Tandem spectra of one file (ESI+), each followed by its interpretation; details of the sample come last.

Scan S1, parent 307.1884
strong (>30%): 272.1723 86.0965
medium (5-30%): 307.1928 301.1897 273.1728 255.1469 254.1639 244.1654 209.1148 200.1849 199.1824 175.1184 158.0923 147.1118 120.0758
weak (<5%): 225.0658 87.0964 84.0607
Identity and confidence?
Fragments with one fitting formula: 147.1118 C6H15N2O2+, 86.0965 C5H12N+. Observed at 124 s.

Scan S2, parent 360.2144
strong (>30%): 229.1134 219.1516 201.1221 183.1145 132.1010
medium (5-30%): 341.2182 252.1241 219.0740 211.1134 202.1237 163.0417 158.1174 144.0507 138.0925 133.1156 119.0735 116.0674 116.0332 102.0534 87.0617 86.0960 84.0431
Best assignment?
Tentative composition C16H30N3O6+. This scan alone may not settle the call. Observed at 124 s.

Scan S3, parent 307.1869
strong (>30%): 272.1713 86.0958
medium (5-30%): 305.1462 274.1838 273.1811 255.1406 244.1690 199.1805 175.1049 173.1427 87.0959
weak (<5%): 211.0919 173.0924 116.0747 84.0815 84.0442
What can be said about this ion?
Tentative formulas, best first: C13H27N2O6+ 0.24. Fragments with one fitting formula: 86.0958 C5H12N+. Observed at 125 s.

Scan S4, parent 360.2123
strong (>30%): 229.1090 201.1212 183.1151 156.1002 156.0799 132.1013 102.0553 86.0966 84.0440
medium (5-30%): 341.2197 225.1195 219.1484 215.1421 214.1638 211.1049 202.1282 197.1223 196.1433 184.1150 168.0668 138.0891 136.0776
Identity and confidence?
Ion C16H30N3O6+, likely [M+H]+ of C16H29N3O6; structure open. This scan alone may not settle the call. Confidence 0.75. Observed at 125 s.
Fragment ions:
m/z 84.0440 C4H6NO+
m/z 86.0966 C5H12N+
m/z 102.0553 C4H8NO2+
m/z 132.1013 C6H14NO2+
m/z 156.0799 C11H10N+
m/z 168.0668 C11H8N2+•
m/z 183.1151 C14H15+
m/z 196.1433 C10H18N3O+
m/z 215.1421 C15H19O+
m/z 219.1484 C13H19N2O+
m/z 229.1090 C14H15NO2+•
Ranked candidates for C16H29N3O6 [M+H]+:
Asp-Ile-Leu, CCC(C)C(NC(=O)C(N)CC(=O)O)C(=O)NC(CC(C)C)C(=O)O 0.10
Glu-Val-Leu, CC(C)CC(NC(=O)C(NC(=O)C(N)CCC(=O)O)C(C)C)C(=O)O 0.10
Glu-Val-Ile, CCC(C)C(NC(=O)C(NC(=O)C(N)CCC(=O)O)C(C)C)C(=O)O 0.06
Asp-Ile-Ile, CCC(C)C(NC(=O)C(NC(=O)C(N)CC(=O)O)C(C)CC)C(=O)O 0.05
something else 0.69

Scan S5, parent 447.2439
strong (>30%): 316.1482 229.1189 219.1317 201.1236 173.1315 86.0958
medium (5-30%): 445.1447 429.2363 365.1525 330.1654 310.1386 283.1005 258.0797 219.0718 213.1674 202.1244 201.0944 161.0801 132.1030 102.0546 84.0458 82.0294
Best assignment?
Tentative composition C19H35N4O8+. Confidence 0.53. Observed at 125 s.
Fragment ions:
m/z 82.0294 C4H4NO+
m/z 86.0958 C5H12N+
m/z 102.0546 C4H8NO2+
m/z 161.0801 C7H13O4+
m/z 173.1315 C13H17+
m/z 201.1236 C9H17N2O3+
m/z 219.0718 C6H11N4O5+
m/z 219.1317 C9H19N2O4+
m/z 229.1189 C10H17N2O4+
m/z 310.1386 C16H22O6+•
m/z 316.1482 C13H22N3O6+
m/z 330.1654 C14H24N3O6+

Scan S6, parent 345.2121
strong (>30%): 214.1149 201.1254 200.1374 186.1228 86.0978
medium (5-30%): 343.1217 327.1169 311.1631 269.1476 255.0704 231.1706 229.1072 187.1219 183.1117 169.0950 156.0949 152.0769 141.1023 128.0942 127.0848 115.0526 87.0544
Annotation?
Tentative composition C15H29N4O5+. This scan alone may not settle the call. Confidence 0.73. Observed at 128 s.
Fragment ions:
m/z 87.0544 C3H7N2O+
m/z 141.1023 C7H13N2O+
m/z 183.1117 C9H15N2O2+
m/z 186.1228 C8H16N3O2+
m/z 187.1219 C12H15N2+
m/z 200.1374 C9H18N3O2+
m/z 231.1706 C11H23N2O3+
m/z 269.1476 C13H21N2O4+ (loss of C2H8N2O)
Ranked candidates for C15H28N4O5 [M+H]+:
Asn-Ile-Val, CCC(C)C(NC(=O)C(N)CC(N)=O)C(=O)NC(C(=O)O)C(C)C 0.04
Val-Asn-Ile, CCC(C)C(NC(=O)C(CC(N)=O)NC(=O)C(N)C(C)C)C(=O)O 0.04
COC(=O)C(C)(C)NC(=O)C(CC(C)C)NC(=O)CNC(=O)CN 0.03
Asn-Val-Ile, CCC(C)C(NC(=O)C(NC(=O)C(N)CC(N)=O)C(C)C)C(=O)O 0.03
something else 0.86

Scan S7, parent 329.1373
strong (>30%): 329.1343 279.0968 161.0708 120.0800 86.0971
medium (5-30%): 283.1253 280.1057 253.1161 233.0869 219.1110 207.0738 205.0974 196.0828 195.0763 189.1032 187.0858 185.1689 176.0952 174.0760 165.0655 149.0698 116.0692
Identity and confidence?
Fragments with one fitting formula: 120.0800 C8H10N+, 116.0692 C5H10NO2+, 86.0971 C5H12N+. Observed at 129 s.

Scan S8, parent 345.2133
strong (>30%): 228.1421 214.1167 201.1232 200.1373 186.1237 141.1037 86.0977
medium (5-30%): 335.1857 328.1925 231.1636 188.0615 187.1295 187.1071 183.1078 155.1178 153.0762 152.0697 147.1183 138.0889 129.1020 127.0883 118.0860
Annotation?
Tentative composition C15H29N4O5+. This scan alone may not settle the call. Confidence 0.73. Observed at 129 s.
Fragment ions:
m/z 118.0860 C5H12NO2+
m/z 129.1020 C6H13N2O+
m/z 138.0889 C6H10N4+•
m/z 152.0697 C8H10NO2+
m/z 155.1178 C8H15N2O+
m/z 183.1078 C4H15N4O4+
m/z 186.1237 C8H16N3O2+
m/z 187.1071 C8H15N2O3+
m/z 200.1373 C9H18N3O2+
m/z 201.1232 C9H17N2O3+
m/z 214.1167 C9H16N3O3+
Ranked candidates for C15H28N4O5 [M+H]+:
Asn-Ile-Val, CCC(C)C(NC(=O)C(N)CC(N)=O)C(=O)NC(C(=O)O)C(C)C 0.04
Val-Asn-Ile, CCC(C)C(NC(=O)C(CC(N)=O)NC(=O)C(N)C(C)C)C(=O)O 0.04
COC(=O)C(C)(C)NC(=O)C(CC(C)C)NC(=O)CNC(=O)CN 0.03
Asn-Val-Ile, CCC(C)C(NC(=O)C(NC(=O)C(N)CC(N)=O)C(C)C)C(=O)O 0.03
something else 0.86

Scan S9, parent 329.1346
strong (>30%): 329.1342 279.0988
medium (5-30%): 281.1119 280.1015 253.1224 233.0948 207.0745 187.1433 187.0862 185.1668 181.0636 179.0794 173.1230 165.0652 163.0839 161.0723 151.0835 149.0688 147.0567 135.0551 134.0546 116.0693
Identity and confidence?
Composition C14H21N2O7+; not identified further. This scan alone may not settle the call. Observed at 129 s.

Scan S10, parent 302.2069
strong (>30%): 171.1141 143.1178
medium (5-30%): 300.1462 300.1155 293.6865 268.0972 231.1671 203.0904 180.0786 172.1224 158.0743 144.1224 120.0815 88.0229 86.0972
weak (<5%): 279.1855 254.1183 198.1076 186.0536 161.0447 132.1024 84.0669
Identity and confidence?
Tentative composition C14H28N3O4+. Confidence 0.55. Observed at 130 s.
Fragment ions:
m/z 86.0972 C5H12N+
m/z 120.0815 C8H10N+
m/z 132.1024 C6H14NO2+
m/z 143.1178 C7H15N2O+
Ranked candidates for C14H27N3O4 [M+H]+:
Gly-Leu-Ile, CCC(C)C(NC(=O)C(CC(C)C)NC(=O)CN)C(=O)O 0.11
Gly-Ile-Ile, CCC(C)C(NC(=O)C(NC(=O)CN)C(C)CC)C(=O)O 0.08
Val-Ala-Ile, CCC(C)C(NC(=O)C(C)NC(=O)C(N)C(C)C)C(=O)O 0.08
Gly-Ile-Leu, CCC(C)C(NC(=O)CN)C(=O)NC(CC(C)C)C(=O)O 0.07
Ala-Val-Leu, CC(C)CC(NC(=O)C(NC(=O)C(C)N)C(C)C)C(=O)O 0.06
something else 0.60

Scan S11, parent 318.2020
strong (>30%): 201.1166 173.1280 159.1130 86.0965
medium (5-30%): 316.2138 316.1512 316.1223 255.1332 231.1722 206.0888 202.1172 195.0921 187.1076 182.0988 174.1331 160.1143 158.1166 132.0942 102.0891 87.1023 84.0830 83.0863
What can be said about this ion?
Ion C14H28N3O5+, likely [M+H]+ of C14H27N3O5; structure open. Confidence 0.79. Observed at 131 s.
Fragment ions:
m/z 83.0863 C6H11+
m/z 86.0965 C5H12N+
m/z 158.1166 C8H16NO2+
m/z 159.1130 C7H15N2O2+
m/z 173.1280 C8H17N2O2+
m/z 187.1076 C8H15N2O3+
m/z 255.1332 C12H19N2O4+ (loss of C2H9NO)
Ranked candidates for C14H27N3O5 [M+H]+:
Ser-Val-Ile, CCC(C)C(NC(=O)C(NC(=O)C(N)CO)C(C)C)C(=O)O 0.19
Ser-Ile-Val, CCC(C)C(NC(=O)C(N)CO)C(=O)NC(C(=O)O)C(C)C 0.11
Ser-Leu-Val, CC(C)CC(NC(=O)C(N)CO)C(=O)NC(C(=O)O)C(C)C 0.09
Ser-Val-Leu, CC(C)CC(NC(=O)C(NC(=O)C(N)CO)C(C)C)C(=O)O 0.08
Leu-Ser-Val, CC(C)CC(N)C(=O)NC(CO)C(=O)NC(C(=O)O)C(C)C 0.07
something else 0.46

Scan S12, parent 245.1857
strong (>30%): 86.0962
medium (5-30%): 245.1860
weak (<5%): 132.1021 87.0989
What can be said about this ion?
Tentatively H-Leu-Ile-OH, CCC(C)C(NC(=O)C(N)CC(C)C)C(=O)O or a related isomer (C12H24N2O3, [M+H]+). Confidence 0.52. Observed at 131 s.
Fragment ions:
m/z 86.0962 C5H12N+
m/z 132.1021 C6H14NO2+
m/z 245.1860 C12H25N2O3+ precursor
Ranked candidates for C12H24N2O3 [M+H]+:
Isoleucylisoleucine, CCC(C)C(N)C(=O)NC(C(=O)O)C(C)CC 0.06
Leucylleucine, CC(C)CC(N)C(=O)NC(CC(C)C)C(=O)O 0.05
H-Leu-Ile-OH, CCC(C)C(NC(=O)C(N)CC(C)C)C(=O)O 0.05
H-Ile-Leu-OH, CCC(C)C(N)C(=O)NC(CC(C)C)C(=O)O 0.04
something else 0.80

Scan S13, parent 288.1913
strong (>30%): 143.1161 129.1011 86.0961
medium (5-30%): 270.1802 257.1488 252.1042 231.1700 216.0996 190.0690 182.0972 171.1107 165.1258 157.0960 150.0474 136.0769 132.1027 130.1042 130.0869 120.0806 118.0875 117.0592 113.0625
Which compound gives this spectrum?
Ion C13H26N3O4+, likely [M+H]+ of C13H25N3O4; structure open. This scan alone may not settle the call. Confidence 0.74. Observed at 131 s.
Fragment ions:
m/z 86.0961 C5H12N+
m/z 120.0806 C8H10N+
m/z 129.1011 C6H13N2O+
m/z 130.0869 C6H12NO2+
m/z 157.0960 C7H13N2O2+
m/z 231.1700 C11H23N2O3+ (loss of C2H3NO)
m/z 257.1488 C12H21N2O4+ (loss of CH5N)
m/z 270.1802 C13H24N3O3+ (loss of H2O)
Ranked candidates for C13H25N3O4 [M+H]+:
Gly-Val-Ile, CCC(C)C(NC(=O)C(NC(=O)CN)C(C)C)C(=O)O 0.14
Gly-Val-Leu, CC(C)CC(NC(=O)C(NC(=O)CN)C(C)C)C(=O)O 0.09
something else 0.77

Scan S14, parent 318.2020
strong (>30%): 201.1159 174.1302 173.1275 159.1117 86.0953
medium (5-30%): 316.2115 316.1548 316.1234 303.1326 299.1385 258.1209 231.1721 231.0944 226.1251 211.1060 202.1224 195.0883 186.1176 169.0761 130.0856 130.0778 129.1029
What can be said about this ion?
Ion C14H28N3O5+, likely [M+H]+ of C14H27N3O5; structure open. Confidence 0.77. Observed at 131 s.
Fragment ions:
m/z 86.0953 C5H12N+
m/z 129.1029 C6H13N2O+
m/z 130.0778 C10H10+•
m/z 130.0856 C6H12NO2+
m/z 159.1117 C7H15N2O2+
m/z 169.0761 C11H9N2+
m/z 173.1275 C8H17N2O2+
m/z 202.1224 C13H16NO+
m/z 258.1209 C11H18N2O5+•
Ranked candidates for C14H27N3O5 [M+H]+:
Ser-Ile-Val, CCC(C)C(NC(=O)C(N)CO)C(=O)NC(C(=O)O)C(C)C 0.19
Ser-Leu-Val, CC(C)CC(NC(=O)C(N)CO)C(=O)NC(C(=O)O)C(C)C 0.12
Ser-Val-Ile, CCC(C)C(NC(=O)C(NC(=O)C(N)CO)C(C)C)C(=O)O 0.09
Leu-Ser-Val, CC(C)CC(N)C(=O)NC(CO)C(=O)NC(C(=O)O)C(C)C 0.09
Ile-Ser-Val, CCC(C)C(N)C(=O)NC(CO)C(=O)NC(C(=O)O)C(C)C 0.04
something else 0.47

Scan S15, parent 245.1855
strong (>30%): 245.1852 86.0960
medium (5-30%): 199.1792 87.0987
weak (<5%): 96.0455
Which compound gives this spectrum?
[M+H]+ of C12H24N2O3; probably H-Ile-Leu-OH, CCC(C)C(N)C(=O)NC(CC(C)C)C(=O)O or a near isomer. Class: Carboxylic acids and derivatives. Confidence 0.79. Observed at 132 s.
Fragment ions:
m/z 86.0960 C5H12N+
m/z 199.1792 C11H23N2O+ (loss of CH2O2)
m/z 245.1852 C12H25N2O3+ precursor
Ranked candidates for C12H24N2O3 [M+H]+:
Leucylleucine, CC(C)CC(N)C(=O)NC(CC(C)C)C(=O)O 0.30
H-Leu-Ile-OH, CCC(C)C(NC(=O)C(N)CC(C)C)C(=O)O 0.08
H-Ile-Leu-OH, CCC(C)C(N)C(=O)NC(CC(C)C)C(=O)O 0.06
Isoleucylisoleucine, CCC(C)C(N)C(=O)NC(C(=O)O)C(C)CC 0.04
something else 0.52

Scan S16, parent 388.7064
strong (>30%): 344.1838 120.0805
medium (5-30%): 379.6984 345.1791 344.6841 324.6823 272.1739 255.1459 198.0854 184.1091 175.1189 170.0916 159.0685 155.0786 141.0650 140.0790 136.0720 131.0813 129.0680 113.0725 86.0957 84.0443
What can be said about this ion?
Fragments with one fitting formula: 141.0650 C6H9N2O2+, 120.0805 C8H10N+, 86.0957 C5H12N+, 84.0443 C4H6NO+. Observed at 132 s.

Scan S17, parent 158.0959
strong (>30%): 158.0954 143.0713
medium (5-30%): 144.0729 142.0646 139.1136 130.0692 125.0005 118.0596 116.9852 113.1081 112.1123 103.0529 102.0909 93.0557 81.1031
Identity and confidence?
Ion C11H12N+, likely [M+H]+ of C11H11N; structure open. Observed at 133 s.

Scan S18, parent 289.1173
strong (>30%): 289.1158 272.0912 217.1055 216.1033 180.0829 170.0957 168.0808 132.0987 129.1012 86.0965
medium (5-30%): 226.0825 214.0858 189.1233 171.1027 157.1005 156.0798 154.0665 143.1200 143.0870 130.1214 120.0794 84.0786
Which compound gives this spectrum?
Ion C15H17N2O4+, likely [M+H]+ of C15H16N2O4; structure open. Confidence 0.86. Observed at 134 s.
Fragment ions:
m/z 86.0965 C5H12N+
m/z 120.0794 C8H10N+
m/z 156.0798 C11H10N+
m/z 157.1005 C12H13+
m/z 168.0808 C12H10N+
m/z 170.0957 C12H12N+
m/z 171.1027 C12H13N+•
m/z 214.0858 C13H12NO2+ (loss of C2H5NO2)
m/z 272.0912 C15H14NO4+ (loss of NH3)
m/z 289.1158 C15H17N2O4+ precursor
Ranked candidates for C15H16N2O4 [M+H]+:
O=C(O)CCC1NC(C(=O)O)Cc2c1[nH]c1ccccc21 0.22
O=C(O)CCC1(C(=O)O)NCCc2c1[nH]c1ccccc21 0.05
something else 0.73

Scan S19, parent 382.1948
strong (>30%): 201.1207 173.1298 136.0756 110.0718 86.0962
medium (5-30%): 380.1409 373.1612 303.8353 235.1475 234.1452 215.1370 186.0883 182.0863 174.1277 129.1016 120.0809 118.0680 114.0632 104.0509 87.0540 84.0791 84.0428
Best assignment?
Tentative composition C18H28N3O6+. This scan alone may not settle the call. Observed at 135 s.

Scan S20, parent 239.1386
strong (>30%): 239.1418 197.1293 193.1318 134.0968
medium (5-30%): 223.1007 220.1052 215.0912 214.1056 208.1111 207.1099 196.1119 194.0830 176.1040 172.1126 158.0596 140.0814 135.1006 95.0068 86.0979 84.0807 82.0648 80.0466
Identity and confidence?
Mass differences fit CH2O2 to 193.1318. Fragments with one fitting formula: 172.1126 C12H14N+, 134.0968 C9H12N+, 84.0807 C5H10N+, 82.0648 C5H8N+. Observed at 135 s.

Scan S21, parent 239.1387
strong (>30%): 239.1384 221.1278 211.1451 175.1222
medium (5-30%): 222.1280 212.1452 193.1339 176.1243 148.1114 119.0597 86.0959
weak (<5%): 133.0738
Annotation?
Ion C12H19N2O3+, likely [M+H]+ of C12H18N2O3; structure open. Confidence 0.87. Observed at 136 s.
Fragment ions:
m/z 86.0959 C5H12N+
m/z 119.0597 C7H7N2+
m/z 148.1114 C10H14N+ (loss of C2H5NO3)
m/z 175.1222 C11H15N2+ (loss of CH2O2 + H2O)
m/z 193.1339 C11H17N2O+ (loss of CH2O2)
m/z 221.1278 C12H17N2O2+ (loss of H2O)
m/z 239.1384 C12H19N2O3+ precursor

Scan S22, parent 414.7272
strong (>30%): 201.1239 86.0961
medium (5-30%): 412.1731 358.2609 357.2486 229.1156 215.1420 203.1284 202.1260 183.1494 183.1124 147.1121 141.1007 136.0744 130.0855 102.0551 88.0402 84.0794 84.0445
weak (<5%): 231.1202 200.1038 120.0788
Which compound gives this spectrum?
Fragments with one fitting formula: 147.1121 C6H15N2O2+, 102.0551 C4H8NO2+, 86.0961 C5H12N+, 84.0794 C5H10N+, 84.0445 C4H6NO+. Observed at 138 s.

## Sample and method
Source: Homo sapiens
Mass spectrometer: maXis
Material: feces
Extract: methanol-water (1:1)
Clinical group: healthy
Method: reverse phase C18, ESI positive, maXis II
Dataset: twin study
Tags: fecal, NAFLD, twins
